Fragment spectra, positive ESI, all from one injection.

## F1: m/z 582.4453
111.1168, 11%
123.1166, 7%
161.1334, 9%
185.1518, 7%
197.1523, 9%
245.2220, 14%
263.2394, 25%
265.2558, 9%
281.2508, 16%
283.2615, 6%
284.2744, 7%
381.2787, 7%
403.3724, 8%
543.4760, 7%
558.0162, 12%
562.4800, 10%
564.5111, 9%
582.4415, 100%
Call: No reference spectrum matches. No confident formula. Small ions: 123.1166 C9H15+, 111.1168 C8H15+. Retention time: 9.3 min.

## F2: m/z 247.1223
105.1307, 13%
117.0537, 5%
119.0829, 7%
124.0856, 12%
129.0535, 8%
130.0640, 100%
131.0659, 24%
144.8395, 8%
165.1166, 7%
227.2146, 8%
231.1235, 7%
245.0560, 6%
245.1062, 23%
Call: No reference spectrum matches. Ranked ion formulas (unconfirmed): C17H15N2+ (score 0.30, explains 31%). Retention time: 5.4 min.

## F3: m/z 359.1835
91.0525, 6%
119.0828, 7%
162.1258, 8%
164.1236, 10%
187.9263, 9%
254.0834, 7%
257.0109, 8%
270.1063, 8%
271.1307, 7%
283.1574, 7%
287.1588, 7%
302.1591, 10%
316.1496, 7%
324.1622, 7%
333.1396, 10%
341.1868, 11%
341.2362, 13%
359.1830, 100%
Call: Ion formula probably C21H27O5+. This scan alone may not settle the call. Retention time: 4.7 min.

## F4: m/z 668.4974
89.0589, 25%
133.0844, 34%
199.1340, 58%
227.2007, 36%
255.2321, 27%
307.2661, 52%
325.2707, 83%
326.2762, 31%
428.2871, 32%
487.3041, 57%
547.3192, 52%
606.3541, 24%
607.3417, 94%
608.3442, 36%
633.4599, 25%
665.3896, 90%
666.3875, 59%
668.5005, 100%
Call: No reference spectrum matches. No confident formula. Mass differences fit H2O + NH3 to 633.4599. Small ions: 89.0589 C4H9O2+. Possible markers: 89.0589 (polyethylene glycol unit). Retention time: 6.8 min.

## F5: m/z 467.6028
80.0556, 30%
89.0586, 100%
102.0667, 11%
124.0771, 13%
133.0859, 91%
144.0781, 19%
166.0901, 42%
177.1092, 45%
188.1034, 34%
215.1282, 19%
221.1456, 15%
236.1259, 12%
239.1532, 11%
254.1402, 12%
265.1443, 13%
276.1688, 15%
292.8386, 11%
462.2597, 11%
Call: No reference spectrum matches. No confident formula. Small ions: 133.0859 C6H13O3+, 89.0586 C4H9O2+. Possible markers: 133.0859 (polyethylene glycol unit), 89.0586 (polyethylene glycol unit). Retention time: 3.8 min.

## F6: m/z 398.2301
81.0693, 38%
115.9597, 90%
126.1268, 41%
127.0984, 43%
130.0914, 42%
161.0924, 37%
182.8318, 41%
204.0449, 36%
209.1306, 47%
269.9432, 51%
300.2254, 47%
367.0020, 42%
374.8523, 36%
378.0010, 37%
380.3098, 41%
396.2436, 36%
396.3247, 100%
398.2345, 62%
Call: Ion formula probably C17H37NO7P+. This scan alone may not settle the call. Retention time: 4.8 min.

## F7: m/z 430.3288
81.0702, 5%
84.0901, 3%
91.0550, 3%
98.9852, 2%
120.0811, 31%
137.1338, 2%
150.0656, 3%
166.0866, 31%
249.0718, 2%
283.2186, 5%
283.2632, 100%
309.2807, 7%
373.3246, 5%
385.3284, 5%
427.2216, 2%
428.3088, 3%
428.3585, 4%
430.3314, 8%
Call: Composition C27H44NO3+; not identified further. This scan alone may not settle the call. Estimated probability 0.91. Retention time: 7.7 min.
Fragment ions: 81.0702 C6H9+; 120.0811 C8H10N+; 166.0866 C9H12NO2+; 283.2632 C18H35O2+ loss of C9H9NO; 430.3314 precursor

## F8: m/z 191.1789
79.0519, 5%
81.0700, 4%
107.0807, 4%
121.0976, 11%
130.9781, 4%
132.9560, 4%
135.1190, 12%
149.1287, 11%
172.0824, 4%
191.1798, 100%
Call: Composition C14H23+; not identified further. This scan alone may not settle the call. Retention time: 5.4 min.

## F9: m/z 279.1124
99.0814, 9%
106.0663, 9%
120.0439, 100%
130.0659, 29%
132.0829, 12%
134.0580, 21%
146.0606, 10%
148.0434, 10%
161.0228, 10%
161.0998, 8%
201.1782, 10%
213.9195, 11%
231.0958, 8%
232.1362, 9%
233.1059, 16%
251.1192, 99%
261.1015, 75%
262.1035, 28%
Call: C17H15N2O2+; most likely C17H14N2O2 as [M+H]+. No structure assigned. Retention time: 4.6 min.

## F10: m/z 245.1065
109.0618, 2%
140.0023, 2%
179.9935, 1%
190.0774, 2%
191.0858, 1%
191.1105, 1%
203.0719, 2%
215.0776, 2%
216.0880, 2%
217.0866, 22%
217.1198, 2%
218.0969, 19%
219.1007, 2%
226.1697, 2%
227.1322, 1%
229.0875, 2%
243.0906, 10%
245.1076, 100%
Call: Ion formula probably C17H13N2+. This scan alone may not settle the call. Retention time: 3.9 min.

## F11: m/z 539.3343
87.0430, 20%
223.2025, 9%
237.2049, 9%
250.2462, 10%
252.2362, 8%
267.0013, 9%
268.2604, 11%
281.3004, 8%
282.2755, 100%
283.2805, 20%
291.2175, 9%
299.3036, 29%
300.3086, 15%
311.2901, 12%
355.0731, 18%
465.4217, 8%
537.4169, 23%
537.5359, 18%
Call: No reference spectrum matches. No confident formula. Small ions: 87.0430 C4H7O2+. Retention time: 9.4 min.

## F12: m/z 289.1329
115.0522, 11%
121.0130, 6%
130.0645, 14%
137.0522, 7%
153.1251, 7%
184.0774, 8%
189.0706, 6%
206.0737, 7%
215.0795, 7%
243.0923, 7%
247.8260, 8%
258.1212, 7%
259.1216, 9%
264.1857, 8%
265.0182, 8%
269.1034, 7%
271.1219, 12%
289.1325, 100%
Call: Ion formula probably C19H17N2O+. Retention time: 4.6 min.

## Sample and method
Species: Homo sapiens
Mass spectrometer: maXis impact HD
Preparation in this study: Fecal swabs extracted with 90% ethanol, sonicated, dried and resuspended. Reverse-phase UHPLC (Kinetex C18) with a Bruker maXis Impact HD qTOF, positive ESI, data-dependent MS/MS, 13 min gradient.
Material: stool (fecal swab)
Extract: 90% ethanol-water
Method: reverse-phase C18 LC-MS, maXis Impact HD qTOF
Study: American Gut Phase 1 - Metabolomics
